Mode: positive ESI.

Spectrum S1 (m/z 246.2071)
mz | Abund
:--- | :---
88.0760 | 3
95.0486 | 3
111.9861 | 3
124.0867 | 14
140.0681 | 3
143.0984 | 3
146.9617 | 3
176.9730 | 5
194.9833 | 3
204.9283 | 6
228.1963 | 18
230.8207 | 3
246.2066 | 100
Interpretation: Tentative composition C13H28NO3+. Elutes at 1.5 min.

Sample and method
Instrument: Q Exactive
Method: C18 positive ESI, Q Exactive
Run type: blank
Study: Amerindians UrbanizationGradient
